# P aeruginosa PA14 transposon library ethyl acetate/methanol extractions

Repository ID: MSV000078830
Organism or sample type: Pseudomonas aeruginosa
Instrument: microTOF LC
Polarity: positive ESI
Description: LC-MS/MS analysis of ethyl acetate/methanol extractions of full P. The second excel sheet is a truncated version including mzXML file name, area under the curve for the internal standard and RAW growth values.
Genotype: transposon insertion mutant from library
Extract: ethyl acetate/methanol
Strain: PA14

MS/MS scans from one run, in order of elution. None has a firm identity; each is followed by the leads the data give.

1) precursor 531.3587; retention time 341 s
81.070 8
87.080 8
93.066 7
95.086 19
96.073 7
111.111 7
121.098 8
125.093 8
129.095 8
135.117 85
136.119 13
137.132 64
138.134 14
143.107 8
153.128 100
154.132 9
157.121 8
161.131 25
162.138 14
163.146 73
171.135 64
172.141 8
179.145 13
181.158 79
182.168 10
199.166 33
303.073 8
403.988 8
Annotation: Ion C28H51O9+, likely [M+H]+ of C28H50O9; structure open. A better scan would help confirm this. (p = 0.73).
Structure candidates for C28H50O9 [M+H]+, most likely first: CCCCC=CCCCC(CC(=O)OC(CCCCCCC)CC(=O)O)OC1OC(C)C(O)C(O)C1O 0.33; CCCCCCCC=CC(CC(=O)O)OC(=O)CC(CCCCCCC)OC1OC(C)C(O)C(O)C1O (in silico) 0.03; not listed 0.64

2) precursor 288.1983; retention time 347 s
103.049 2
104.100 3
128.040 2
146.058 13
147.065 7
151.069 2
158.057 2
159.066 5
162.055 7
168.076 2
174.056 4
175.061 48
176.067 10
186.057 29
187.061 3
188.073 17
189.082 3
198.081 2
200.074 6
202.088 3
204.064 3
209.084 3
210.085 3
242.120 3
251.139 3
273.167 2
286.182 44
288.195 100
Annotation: Likely calcium adduct ion: CaC17H30N+. (p = 0.56)

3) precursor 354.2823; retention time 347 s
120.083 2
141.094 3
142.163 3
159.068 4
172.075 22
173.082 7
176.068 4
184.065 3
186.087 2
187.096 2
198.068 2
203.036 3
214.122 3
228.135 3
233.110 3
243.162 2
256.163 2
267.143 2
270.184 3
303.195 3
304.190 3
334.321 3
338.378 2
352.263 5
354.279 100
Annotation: Ion formula probably C24H36NO+. A better scan would help confirm this.

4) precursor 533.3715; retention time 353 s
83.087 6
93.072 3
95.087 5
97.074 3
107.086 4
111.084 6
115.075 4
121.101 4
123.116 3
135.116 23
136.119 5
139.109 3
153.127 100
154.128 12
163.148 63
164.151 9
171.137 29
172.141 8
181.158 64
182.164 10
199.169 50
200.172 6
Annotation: Fragments: 199.169 C12H23O2+, 181.158 C12H21O+, 163.148 C12H19+, 153.127 C10H17O+. [M+H]+ of C28H52O9; a weak lead is CCCCCCCCCC(CC(=O)OC(CCCCCCC)CC(=O)O)OC1OC(C)C(O)C(O)C1O or something close to it. (p = 0.52).
Structure candidates for C28H52O9 [M+H]+, most likely first: CCCCCCCCCC(CC(=O)OC(CCCCCCC)CC(=O)O)OC1OC(C)C(O)C(O)C1O 0.26; CCCCCCCCCC(CC(=O)O)OC(=O)CC(CCCCCCC)OC1OC(C)C(O)C(O)C1O 0.18; not listed 0.56

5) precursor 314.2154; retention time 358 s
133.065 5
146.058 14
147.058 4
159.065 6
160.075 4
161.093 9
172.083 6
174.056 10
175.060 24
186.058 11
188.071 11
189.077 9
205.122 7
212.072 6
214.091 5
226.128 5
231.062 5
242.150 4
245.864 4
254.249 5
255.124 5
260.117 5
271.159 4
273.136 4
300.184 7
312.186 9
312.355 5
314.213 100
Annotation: Ion formula C20H28NO2+; adduct and structure open. A better scan would help confirm this.

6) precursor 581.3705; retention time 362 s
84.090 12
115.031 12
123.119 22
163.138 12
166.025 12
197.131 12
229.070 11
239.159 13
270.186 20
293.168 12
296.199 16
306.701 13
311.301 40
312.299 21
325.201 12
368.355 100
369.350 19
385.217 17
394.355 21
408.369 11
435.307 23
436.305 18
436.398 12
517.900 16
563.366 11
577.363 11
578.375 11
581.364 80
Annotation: Neutral losses: C6H10O4 to 435.307. Ion formula probably C30H54NaO9+. A better scan would help confirm this. Some main peaks are unassigned, so the spectrum may be mixed.

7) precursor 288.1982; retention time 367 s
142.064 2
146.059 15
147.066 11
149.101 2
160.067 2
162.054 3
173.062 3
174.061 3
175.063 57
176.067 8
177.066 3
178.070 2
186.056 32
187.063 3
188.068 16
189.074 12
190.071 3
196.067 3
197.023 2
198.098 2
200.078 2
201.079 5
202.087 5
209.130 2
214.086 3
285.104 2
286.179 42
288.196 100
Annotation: Likely calcium adduct ion: CaC17H30N+. (p = 0.56)

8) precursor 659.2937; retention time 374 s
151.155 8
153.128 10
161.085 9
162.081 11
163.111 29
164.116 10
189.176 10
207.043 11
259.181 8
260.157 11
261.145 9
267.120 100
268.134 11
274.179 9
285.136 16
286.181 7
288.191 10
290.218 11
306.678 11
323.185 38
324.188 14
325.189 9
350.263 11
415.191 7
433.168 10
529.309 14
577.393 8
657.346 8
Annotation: Ion formula probably C33H50NaO8P2+. Another ion of the same compound would help confirm this. (p = 0.56)

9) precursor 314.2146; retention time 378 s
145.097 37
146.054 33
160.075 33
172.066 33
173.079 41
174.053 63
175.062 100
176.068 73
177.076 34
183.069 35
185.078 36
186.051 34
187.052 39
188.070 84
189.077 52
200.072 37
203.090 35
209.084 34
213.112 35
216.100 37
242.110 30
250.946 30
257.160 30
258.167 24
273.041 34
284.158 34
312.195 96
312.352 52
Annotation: Ion formula probably C20H28NO2+. A better scan would help confirm this.

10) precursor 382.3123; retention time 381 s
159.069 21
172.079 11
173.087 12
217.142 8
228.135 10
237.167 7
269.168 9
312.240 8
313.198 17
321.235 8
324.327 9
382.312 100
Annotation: Ion formula probably C26H40NO+. A better scan would help confirm this.

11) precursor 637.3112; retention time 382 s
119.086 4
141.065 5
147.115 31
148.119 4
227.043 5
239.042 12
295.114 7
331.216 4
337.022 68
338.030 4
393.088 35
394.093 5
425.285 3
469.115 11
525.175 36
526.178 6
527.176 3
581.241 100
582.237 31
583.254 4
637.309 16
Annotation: Fragment formulas: 581.241 C29H43O8P2+, 525.175 C25H35O8P2+, 393.088 C15H23O8P2+, 239.042 C4H17O7P2+. Ion formula probably C33H51O8P2+. (p = 0.58).
Structure candidates for C33H50O8P2 [M+H]+, most likely first: CC(C)(C)c1ccc(OP2(=O)OCC3(CO2)COP(=O)(Oc2ccc(C(C)(C)C)cc2C(C)(C)C)OC3)c(C(C)(C)C)c1 0.47; not listed 0.53

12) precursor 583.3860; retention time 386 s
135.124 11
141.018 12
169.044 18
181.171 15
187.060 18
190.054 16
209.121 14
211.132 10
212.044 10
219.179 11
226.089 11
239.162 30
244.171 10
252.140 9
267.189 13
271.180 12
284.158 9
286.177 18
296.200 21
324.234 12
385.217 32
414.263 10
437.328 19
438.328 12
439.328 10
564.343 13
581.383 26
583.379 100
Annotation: Neutral losses: C6H10O4 to 437.328. Ion C30H56NaO9+, likely [M+Na]+ of C30H56O9; structure open. A better scan would help confirm this. (p = 0.83).
Structure candidates for C30H56O9 [M+Na]+, most likely first: CCCCCCCCCC(CC(=O)O)OC(=O)CC(CCCCCCCCC)OC1OC(C)C(O)C(O)C1O 0.40; not listed 0.60

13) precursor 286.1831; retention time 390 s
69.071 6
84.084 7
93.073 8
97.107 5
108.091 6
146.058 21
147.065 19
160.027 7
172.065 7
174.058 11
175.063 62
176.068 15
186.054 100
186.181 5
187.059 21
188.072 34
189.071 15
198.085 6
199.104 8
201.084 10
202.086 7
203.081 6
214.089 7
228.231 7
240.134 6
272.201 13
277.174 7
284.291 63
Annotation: Ion formula probably C18H24NO2+. A better scan would help confirm this. (p = 0.84)

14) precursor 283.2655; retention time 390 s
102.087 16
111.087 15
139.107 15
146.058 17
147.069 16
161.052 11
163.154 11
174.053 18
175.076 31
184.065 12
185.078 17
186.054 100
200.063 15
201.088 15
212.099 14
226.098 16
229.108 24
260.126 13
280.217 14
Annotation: Ion formula probably C18H35O2+. A better scan would help confirm this. Some main peaks are unassigned, so the spectrum may be mixed.

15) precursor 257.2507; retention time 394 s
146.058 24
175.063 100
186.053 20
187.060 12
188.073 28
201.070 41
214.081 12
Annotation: Ion formula probably C16H33O2+. A better scan would help confirm this. Some main peaks are unassigned, so the spectrum may be mixed.

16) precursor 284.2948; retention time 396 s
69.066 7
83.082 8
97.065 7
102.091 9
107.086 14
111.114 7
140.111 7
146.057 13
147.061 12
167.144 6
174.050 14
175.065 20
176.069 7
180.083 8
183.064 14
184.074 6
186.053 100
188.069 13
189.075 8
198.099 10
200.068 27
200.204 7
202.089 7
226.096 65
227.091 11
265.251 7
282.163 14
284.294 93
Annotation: Fragment formulas: 107.086 C8H11+, 102.091 C5H12NO+. Ion formula probably C18H38NO+. Some main peaks are unassigned, so the spectrum may be mixed.

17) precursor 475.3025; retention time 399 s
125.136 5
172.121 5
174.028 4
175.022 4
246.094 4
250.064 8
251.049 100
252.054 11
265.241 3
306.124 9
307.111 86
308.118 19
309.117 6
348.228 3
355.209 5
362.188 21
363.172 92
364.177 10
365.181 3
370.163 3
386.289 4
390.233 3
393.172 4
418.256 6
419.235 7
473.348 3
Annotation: Ion C28H44O4P+, likely [M+H]+ of C28H43O4P; structure open. Likely class: Organic phosphoric acids and derivatives. (p = 0.87).
Structure candidates for C28H43O4P [M+H]+, most likely first: bis(2,4-ditert-butylphenyl) hydrogen phosphate, CC(C)(C)c1ccc(OP(=O)(O)Oc2ccc(C(C)(C)C)cc2C(C)(C)C)c(C(C)(C)C)c1 0.30; bis(2,6-ditert-butylphenyl) hydrogen phosphate, CC(C)(C)c1cccc(C(C)(C)C)c1OP(=O)(O)Oc1c(C(C)(C)C)cccc1C(C)(C)C 0.07; CC(C)(C)CC(C)(C)c1ccc(OP(=O)(O)Oc2ccc(C(C)(C)CC(C)(C)C)cc2)cc1 0.04; bis(3,5-ditert-butylphenyl) hydrogen phosphate, CC(C)(C)c1cc(OP(=O)(O)Oc2cc(C(C)(C)C)cc(C(C)(C)C)c2)cc(C(C)(C)C)c1 0.03; not listed 0.56

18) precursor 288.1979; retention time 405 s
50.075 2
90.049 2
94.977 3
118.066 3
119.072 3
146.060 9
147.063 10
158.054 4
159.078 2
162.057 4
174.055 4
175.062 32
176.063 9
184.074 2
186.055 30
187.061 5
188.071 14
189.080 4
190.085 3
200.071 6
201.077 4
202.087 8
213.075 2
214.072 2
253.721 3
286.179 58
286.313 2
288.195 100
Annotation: Likely calcium adduct ion: CaC17H30N+. (p = 0.56)

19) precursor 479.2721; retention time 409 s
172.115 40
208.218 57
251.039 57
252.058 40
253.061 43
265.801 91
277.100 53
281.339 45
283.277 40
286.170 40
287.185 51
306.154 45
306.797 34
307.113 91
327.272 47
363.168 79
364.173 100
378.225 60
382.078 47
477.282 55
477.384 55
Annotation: Ion formula probably C28H41NaO3P+. Another ion of the same compound would help confirm this.
